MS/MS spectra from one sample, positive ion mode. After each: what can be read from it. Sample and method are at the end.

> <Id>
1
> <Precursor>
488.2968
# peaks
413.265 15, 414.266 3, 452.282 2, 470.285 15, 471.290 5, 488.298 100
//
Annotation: Likely glycocholic acid, CC(CCC(=O)NCC(=O)O)C1CCC2C3C(O)CC4CC(O)CCC4(C)C3CC(O)C12C or a close isomer (C26H43NO6, [M+Na]+). Class: Steroids and steroid derivatives. RT = 9.8 min.
Possible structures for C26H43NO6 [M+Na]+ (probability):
- glycocholic acid, CC(CCC(=O)NCC(=O)O)C1CCC2C3C(O)CC4CC(O)CCC4(C)C3CC(O)C12C 39%
- CC(CCC(=O)NCC(=O)O)C1CCC2C3CC(O)C4CC(O)CCC4(C)C3CC(O)C12C 11%
- CC(CCC(=O)NCC(=O)O)C1CCC2C3(O)CCC4CC(O)CCC4(C)C3CC(O)C12C 5%
- other 45%
Peaks:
- 413.265: C24H38NaO4+ (C2H5NO2 lost)
- 470.285: C26H41NNaO5+ (H2O lost)
- 488.298: precursor

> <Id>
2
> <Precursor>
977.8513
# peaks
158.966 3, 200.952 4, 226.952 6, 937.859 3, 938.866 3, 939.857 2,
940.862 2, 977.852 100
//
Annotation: Reads as siloxane background ion. This scan alone may not settle the call. RT = 13.4 min

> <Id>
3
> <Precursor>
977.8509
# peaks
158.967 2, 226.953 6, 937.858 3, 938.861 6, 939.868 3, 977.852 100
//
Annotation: Reads as siloxane background ion. This scan alone may not settle the call. RT = 13.3 min

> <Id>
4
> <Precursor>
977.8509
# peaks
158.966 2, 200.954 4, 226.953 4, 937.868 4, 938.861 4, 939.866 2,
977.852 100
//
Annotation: Reads as siloxane background ion. This scan alone may not settle the call. RT = 13.2 min

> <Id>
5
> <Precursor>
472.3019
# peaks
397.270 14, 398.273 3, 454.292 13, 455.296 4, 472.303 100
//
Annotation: Tentatively glycodeoxycholic acid, CC(CCC(=O)NCC(=O)O)C1CCC2C3CCC4CC(O)CCC4(C)C3CC(O)C12C (C26H43NO5, [M+Na]+). Class: Steroids and steroid derivatives. RT = 10.8 min.
Possible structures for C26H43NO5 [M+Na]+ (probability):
- glycodeoxycholic acid, CC(CCC(=O)NCC(=O)O)C1CCC2C3CCC4CC(O)CCC4(C)C3CC(O)C12C 68%
- Glycoursodeoxycholic acid, CC(CCC(=O)NCC(=O)O)C1CCC2C3C(O)CC4CC(O)CCC4(C)C3CCC12C 4%
- Glycohyodeoxycholic acid, CC(CCC(=O)NCC(=O)O)C1CCC2C3CC(O)C4CC(O)CCC4(C)C3CCC12C 4%
- other 24%
Peaks:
- 397.270: C24H38NaO3+ (C2H5NO2 lost)
- 454.292: C26H41NNaO4+ (H2O lost)
- 472.303: precursor

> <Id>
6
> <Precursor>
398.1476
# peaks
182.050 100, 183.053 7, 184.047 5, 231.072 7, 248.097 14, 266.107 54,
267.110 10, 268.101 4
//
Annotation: Tentatively 2-Methylthioribosyl-trans-zeatin, CSc1nc(NCC=C(C)CO)c2ncn(C3OC(CO)C(O)C3O)c2n1 (C16H23N5O5S, [M+H]+). RT = 6.3 min.
Possible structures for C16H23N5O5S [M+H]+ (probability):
- 2-Methylthioribosyl-trans-zeatin, CSc1nc(NCC=C(C)CO)c2ncn(C3OC(CO)C(O)C3O)c2n1 69%
- other 31%
Peaks:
- 184.047: C5H6N5O3+
- 268.101: C13H18NO3S+

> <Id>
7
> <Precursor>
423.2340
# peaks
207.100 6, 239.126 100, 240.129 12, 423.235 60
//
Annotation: Tentatively Bonactin, CCC(O)CC1CCC(C(C)C(=O)OC(C)CC2CCC(C(C)C(=O)O)O2)O1 (C21H36O7, [M+Na]+). RT = 9.4 min.
Possible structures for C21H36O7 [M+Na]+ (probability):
- Bonactin, CCC(O)CC1CCC(C(C)C(=O)OC(C)CC2CCC(C(C)C(=O)O)O2)O1 59%
- homononactyl nonactate, CCC(CC1CCC(C(C)C(=O)O)O1)OC(=O)C(C)C1CCC(CC(C)O)O1 12%
- Feigrisolide C, CCC(O)CC1CCC(O)C(C)C(=O)OC(C)CC2CCC(O2)C(C)C(=O)O1 5%
- COC(=O)C(C)C1CCC(CC(C)OC(=O)C(C)C2CCC(CC(C)O)O2)O1 (in silico) 3%
- other 21%
Peaks:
- 239.126: C11H20NaO4+
- 423.235: precursor

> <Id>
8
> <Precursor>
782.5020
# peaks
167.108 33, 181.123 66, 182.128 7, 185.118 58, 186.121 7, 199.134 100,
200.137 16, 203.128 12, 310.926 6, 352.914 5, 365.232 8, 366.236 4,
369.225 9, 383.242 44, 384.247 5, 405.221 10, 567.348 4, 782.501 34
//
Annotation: Likely Dinactin, CCC1CC2CCC(O2)C(C)C(=O)OC(CC)CC2CCC(O2)C(C)C(=O)OC(C)CC2CCC(O2)C(C)C(=O)OC(C)CC2CCC(O2)C(C)C(=O)O1 or a close isomer (C42H68O12, [M+NH4]+). This scan alone may not settle the call. RT = 12.9 min.
Possible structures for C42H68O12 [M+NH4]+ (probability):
- Dinactin, CCC1CC2CCC(O2)C(C)C(=O)OC(CC)CC2CCC(O2)C(C)C(=O)OC(C)CC2CCC(O2)C(C)C(=O)OC(C)CC2CCC(O2)C(C)C(=O)O1 78%
- other 22%
Peaks:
- 167.108: C10H15O2+
- 181.123: C11H17O2+
- 185.118: C10H17O3+
- 199.134: C11H19O3+
- 203.128: C10H19O4+
- 365.232: C21H33O5+
- 405.221: C30H29O+
- 567.348: C31H51O9+
- 782.501: precursor

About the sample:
Organism or sample type: Streptomyces
MS platform: Bruker maXis ESI Quadrupole TOF
Medium: YPM agar
Extract: methanol, solid phase extraction
Material: agar culture extract
Tags: Streptomyces, Insect-associated
